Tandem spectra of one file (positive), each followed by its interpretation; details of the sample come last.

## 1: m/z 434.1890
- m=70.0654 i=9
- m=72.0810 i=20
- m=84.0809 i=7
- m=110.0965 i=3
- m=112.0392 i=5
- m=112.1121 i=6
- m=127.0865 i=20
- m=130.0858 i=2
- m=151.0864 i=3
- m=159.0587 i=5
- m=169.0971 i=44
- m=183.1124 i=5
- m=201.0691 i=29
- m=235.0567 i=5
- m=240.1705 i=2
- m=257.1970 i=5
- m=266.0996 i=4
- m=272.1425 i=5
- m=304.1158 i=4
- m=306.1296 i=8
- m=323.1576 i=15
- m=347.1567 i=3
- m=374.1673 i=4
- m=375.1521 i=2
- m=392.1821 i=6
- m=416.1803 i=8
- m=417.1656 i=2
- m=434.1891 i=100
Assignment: Main product ions: 323.1576 C12H27N4O2S2+, 306.1296 C12H24N3O2S2+, 169.0971 C8H13N2O2+, 127.0865 C6H11N2O+, 72.0810 C4H10N+, 70.0654 C4H8N+. C17H32N5O4S2+; most likely C17H31N5O4S2 as [M+H]+. No structure assigned. Likely class: Carboxylic acids and derivatives. Confidence 0.87. Retention 0.4 min.

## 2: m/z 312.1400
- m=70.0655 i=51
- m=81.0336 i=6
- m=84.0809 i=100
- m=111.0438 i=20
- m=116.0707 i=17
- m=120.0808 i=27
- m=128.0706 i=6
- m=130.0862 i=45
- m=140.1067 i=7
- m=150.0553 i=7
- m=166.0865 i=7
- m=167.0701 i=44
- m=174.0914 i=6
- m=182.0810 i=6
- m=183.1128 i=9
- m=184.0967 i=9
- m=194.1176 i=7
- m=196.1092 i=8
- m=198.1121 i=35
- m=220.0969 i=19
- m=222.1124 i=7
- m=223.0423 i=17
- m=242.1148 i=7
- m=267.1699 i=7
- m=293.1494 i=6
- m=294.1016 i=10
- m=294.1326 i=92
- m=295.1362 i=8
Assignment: Low-mass fragments fit 140.1067 C8H14NO+, 130.0862 C6H12NO2+, 128.0706 C6H10NO2+, 120.0808 C8H10N+, 116.0707 C5H10NO2+, 111.0438 C6H7O2+, 84.0809 C5H10N+, 70.0655 C4H8N+. Possible markers: 120.0808 (phenylalanine immonium), 84.0809 (lysine or pipecolate immonium), 70.0655 (proline immonium). No formula scored well. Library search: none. Retention 0.4 min.

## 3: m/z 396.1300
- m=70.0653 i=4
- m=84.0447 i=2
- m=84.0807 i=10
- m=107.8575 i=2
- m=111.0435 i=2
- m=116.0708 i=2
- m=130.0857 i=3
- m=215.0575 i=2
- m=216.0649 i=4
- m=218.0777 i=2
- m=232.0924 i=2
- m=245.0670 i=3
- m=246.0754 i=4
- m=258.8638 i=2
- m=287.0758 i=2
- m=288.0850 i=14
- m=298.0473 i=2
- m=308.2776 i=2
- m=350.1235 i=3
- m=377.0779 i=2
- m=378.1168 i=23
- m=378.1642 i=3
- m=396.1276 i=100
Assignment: Low-mass fragments fit 130.0857 C6H12NO2+, 116.0708 C5H10NO2+, 111.0435 C6H7O2+, 84.0807 C5H10N+, 84.0447 C4H6NO+, 70.0653 C4H8N+. Possible markers: 84.0807 (lysine or pipecolate immonium), 70.0653 (proline immonium). No formula scored well. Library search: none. Retention 0.4 min.

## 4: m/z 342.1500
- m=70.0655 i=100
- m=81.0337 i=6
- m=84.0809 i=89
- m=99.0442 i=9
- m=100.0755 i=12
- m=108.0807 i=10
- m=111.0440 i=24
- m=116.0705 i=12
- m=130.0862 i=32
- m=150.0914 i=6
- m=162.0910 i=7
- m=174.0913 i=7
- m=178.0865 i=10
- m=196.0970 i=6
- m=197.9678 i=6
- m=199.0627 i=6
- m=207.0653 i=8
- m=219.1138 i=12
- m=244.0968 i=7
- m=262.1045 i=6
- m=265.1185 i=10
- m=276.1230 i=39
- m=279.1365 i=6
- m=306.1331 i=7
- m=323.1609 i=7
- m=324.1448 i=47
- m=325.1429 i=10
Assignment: Low-mass fragments fit 130.0862 C6H12NO2+, 116.0705 C5H10NO2+, 111.0440 C6H7O2+, 108.0807 C7H10N+, 100.0755 C5H10NO+, 99.0442 C5H7O2+, 84.0809 C5H10N+, 70.0655 C4H8N+. Possible markers: 84.0809 (lysine or pipecolate immonium), 70.0655 (proline immonium). No formula scored well. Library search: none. Retention 0.4 min.

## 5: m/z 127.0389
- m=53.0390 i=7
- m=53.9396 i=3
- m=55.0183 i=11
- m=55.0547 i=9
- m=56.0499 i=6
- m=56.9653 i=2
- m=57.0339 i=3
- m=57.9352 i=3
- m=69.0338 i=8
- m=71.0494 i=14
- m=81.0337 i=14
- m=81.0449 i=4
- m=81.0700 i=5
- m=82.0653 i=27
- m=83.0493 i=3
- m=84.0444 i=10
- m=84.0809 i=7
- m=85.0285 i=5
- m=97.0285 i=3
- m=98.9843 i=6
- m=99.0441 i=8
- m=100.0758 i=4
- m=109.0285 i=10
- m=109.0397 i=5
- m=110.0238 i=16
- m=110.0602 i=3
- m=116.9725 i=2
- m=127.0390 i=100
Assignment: Precursor loses H2O to 109.0285, CO to 99.0441, CH2O2 to 81.0337, C2H2O3 to 53.0390. Low-mass fragments fit 109.0285 C6H5O2+, 99.0441 C5H7O2+, 81.0337 C5H5O+, 71.0494 C4H7O+, 69.0338 C4H5O+, 55.0547 C4H7+, 55.0183 C3H3O+, 53.0390 C4H5+. No formula scored well. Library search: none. Retention 0.5 min.

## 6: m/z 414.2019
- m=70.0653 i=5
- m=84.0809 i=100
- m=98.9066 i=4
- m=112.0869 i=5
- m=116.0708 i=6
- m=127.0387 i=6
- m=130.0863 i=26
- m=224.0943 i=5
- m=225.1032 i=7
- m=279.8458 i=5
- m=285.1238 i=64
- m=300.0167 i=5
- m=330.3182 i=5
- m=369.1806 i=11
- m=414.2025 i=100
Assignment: Precursor loses CH3NO to 369.1806. Tentative formulas, best first: C22H28N3O5+ (77% of fragment height). If right, neutral C22H27N3O5, [M+H]+. If C22H28N3O5+: assigned ions: 285.1238 C16H17N2O3+, 130.0863 C6H12NO2+, 84.0809 C5H10N+. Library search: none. Retention 0.5 min.

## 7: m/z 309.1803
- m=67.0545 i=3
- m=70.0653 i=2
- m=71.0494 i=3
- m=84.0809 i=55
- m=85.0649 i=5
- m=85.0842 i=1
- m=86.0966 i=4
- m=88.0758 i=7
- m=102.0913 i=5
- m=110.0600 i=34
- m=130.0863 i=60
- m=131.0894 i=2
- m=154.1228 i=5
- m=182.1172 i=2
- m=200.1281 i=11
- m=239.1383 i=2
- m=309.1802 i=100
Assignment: Main product ions: 200.1281 C10H18NO3+, 130.0863 C6H12NO2+, 110.0600 C6H8NO+, 84.0809 C5H10N+. Ion formula probably C16H25N2O4+. Confidence 0.81. Retention 0.5 min.

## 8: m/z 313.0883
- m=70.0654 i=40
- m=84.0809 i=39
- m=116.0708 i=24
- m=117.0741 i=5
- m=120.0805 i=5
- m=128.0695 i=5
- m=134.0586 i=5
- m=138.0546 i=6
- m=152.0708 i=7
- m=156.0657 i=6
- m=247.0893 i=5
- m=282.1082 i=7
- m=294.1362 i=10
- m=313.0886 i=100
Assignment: Low-mass fragments fit 84.0809 C5H10N+, 70.0654 C4H8N+. Possible markers: 84.0809 (lysine or pipecolate immonium), 70.0654 (proline immonium). No formula scored well. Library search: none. Retention 0.5 min.

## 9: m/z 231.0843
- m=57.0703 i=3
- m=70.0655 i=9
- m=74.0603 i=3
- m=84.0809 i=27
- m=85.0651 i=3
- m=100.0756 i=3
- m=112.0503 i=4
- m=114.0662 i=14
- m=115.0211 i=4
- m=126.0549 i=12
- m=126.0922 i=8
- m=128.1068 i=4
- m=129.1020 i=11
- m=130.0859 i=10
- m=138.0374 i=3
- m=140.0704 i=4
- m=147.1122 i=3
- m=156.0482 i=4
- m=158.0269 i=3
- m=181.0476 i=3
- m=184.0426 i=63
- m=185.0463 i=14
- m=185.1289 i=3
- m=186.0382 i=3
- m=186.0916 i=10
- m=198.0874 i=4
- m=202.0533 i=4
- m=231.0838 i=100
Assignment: Low-mass fragments fit 140.0704 C7H10NO2+, 126.0549 C6H8NO2+, 114.0662 C4H8N3O+, 112.0503 C4H6N3O+, 100.0756 C5H10NO+, 85.0651 C5H9O+, 84.0809 C5H10N+, 70.0655 C4H8N+. Possible markers: 84.0809 (lysine or pipecolate immonium). No formula scored well. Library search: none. Retention 0.5 min.

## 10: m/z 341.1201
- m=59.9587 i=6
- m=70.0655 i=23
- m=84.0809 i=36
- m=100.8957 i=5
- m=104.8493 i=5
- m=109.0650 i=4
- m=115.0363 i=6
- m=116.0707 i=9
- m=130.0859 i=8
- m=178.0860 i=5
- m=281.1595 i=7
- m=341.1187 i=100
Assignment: Low-mass fragments fit 130.0859 C6H12NO2+, 116.0707 C5H10NO2+, 109.0650 C7H9O+, 84.0809 C5H10N+, 70.0655 C4H8N+. Possible markers: 84.0809 (lysine or pipecolate immonium), 70.0655 (proline immonium). No formula scored well. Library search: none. Retention 0.5 min.

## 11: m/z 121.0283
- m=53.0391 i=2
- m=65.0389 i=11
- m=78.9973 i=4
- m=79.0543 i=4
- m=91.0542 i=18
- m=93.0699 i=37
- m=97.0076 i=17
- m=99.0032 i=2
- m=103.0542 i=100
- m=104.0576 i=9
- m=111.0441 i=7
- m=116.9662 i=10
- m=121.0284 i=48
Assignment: Composition C7H5O2+; not identified further. Retention 0.6 min.

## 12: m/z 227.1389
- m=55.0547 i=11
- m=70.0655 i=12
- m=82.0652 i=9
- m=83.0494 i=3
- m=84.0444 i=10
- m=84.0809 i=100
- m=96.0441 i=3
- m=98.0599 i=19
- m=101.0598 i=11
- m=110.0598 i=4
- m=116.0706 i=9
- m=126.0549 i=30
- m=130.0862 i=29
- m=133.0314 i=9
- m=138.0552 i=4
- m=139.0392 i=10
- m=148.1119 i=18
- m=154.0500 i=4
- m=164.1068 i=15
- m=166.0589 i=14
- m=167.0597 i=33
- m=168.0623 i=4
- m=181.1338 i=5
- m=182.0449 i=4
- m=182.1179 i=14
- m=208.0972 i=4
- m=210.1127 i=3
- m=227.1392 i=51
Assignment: Precursor loses CH3NO to 182.1179. Fragments: 130.0862 C6H12NO2+, 126.0549 C6H8NO2+, 84.0809 C5H10N+. Ion formula probably C11H19N2O3+. Likely class: Carboxylic acids and derivatives. Confidence 0.66. Retention 0.6 min.
Possible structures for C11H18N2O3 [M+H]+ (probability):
- 2-amino-6-(pent-4-ynoylamino)hexanoic acid, C#CCCC(=O)NCCCCC(N)C(=O)O 0.21
- N6-(1-Methylcycloprop-2-enecarboxamido)lysine (CpK), CC1(C(=O)NCCCCC(N)C(=O)O)C=C1 0.13
- other 0.66

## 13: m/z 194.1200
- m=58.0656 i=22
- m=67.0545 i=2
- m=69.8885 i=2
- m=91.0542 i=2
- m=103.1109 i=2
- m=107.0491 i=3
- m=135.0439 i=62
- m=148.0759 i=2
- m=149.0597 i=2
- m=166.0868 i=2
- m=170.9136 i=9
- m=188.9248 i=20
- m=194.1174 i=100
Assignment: Main product ions: 135.0439 C8H7O2+, 107.0491 C7H7O+, 58.0656 C3H8N+. C11H16NO2+; most likely C11H15NO2 as [M+H]+. No structure assigned. Confidence 0.89. Retention 0.6 min.
Possible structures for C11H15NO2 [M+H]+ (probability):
- Butyl 4-aminobenzoate, CCCCOC(=O)c1ccc(N)cc1 0.30
- pentyl pyridine-4-carboxylate, CCCCCOC(=O)c1ccncc1 0.07
- other 0.63

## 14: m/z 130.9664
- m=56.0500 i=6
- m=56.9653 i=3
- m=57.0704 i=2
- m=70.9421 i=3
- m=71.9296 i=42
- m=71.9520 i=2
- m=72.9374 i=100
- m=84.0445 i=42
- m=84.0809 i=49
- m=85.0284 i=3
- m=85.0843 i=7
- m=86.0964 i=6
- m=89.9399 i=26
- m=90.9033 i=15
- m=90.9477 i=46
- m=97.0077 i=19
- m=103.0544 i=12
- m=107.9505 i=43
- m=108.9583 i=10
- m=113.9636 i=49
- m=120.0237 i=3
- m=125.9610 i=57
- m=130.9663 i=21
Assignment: Likely inorganic or metal-containing ion. Confidence 0.80. Retention 0.6 min.

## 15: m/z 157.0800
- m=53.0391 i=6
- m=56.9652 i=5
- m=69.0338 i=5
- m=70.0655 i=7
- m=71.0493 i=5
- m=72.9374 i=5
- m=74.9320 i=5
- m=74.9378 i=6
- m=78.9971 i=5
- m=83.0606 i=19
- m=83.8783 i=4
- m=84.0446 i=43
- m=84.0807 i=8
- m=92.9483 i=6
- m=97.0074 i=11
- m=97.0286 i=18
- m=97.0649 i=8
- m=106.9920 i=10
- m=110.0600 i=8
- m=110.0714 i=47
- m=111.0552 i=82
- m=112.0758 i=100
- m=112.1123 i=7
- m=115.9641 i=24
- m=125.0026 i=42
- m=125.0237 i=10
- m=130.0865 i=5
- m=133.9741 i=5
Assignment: Low-mass fragments fit 84.0807 C5H10N+, 83.0606 C4H7N2+, 70.0655 C4H8N+. No formula scored well. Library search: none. Retention 0.6 min.

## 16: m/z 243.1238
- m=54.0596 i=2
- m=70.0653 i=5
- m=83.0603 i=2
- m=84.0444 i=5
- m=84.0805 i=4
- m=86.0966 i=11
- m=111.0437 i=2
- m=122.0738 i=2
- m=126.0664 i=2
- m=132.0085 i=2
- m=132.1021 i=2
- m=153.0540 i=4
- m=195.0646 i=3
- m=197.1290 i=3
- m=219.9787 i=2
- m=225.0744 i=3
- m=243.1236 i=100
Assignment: Ion formula probably C13H15N4O+. Retention 0.6 min.

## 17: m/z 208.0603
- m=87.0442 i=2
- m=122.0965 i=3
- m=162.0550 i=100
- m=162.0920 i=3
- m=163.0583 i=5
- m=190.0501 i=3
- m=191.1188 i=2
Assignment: Precursor loses CH2O2 to 162.0550. C10H10NO4+; most likely C10H9NO4 as [M+H]+. No structure assigned. Confidence 0.90. Retention 0.6 min.

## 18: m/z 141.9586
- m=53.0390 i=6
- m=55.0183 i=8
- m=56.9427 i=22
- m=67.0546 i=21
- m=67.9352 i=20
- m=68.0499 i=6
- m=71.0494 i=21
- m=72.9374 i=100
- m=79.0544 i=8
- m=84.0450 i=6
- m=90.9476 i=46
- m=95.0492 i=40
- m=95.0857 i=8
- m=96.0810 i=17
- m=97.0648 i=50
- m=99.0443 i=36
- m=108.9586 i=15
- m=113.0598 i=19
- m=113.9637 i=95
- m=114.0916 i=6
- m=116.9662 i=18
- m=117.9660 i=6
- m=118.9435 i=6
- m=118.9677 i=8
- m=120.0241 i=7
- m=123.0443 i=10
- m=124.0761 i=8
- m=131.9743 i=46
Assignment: Reads as iron adduct ion (FeC3H4NO2+). Confidence 0.97. Retention 0.7 min.

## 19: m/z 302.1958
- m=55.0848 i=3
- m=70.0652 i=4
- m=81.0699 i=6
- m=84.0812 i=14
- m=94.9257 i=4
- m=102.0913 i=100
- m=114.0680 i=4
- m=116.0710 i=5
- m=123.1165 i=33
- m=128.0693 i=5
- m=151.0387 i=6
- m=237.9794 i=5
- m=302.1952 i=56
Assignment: Assigned ions: 123.1165 C9H15+, 102.0913 C5H12NO+. [M+H]+ of C15H27NO5; best candidate, uncertain: CC1(C)CC(OC(=O)CCC(=O)O)CC(C)(C)N1CCO. Confidence 0.63. Retention 0.7 min.
Possible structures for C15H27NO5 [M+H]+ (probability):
- CC1(C)CC(OC(=O)CCC(=O)O)CC(C)(C)N1CCO 0.63
- CC1(C)CC(O)CC(C)(C)N1CCOC(=O)CCC(=O)O 0.05
- CCON1C(C)(C)CC(OC(=O)CCC(=O)O)CC1(C)C 0.04
- CC(O)N1C(C)(C)CC(OC(=O)CCC(=O)O)CC1(C)C 0.03
- other 0.25

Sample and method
Source: Homo sapiens
Acquired on: Q Exactive
Material: stool
Time: visit 2
Extract: ethanol-water (9:1)
Method: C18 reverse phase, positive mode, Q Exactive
Treatment: baseline (normal sleep)
Data set: ONR Primary - Stool
Tags: metabolomics, GNPS, Humans, Sleep
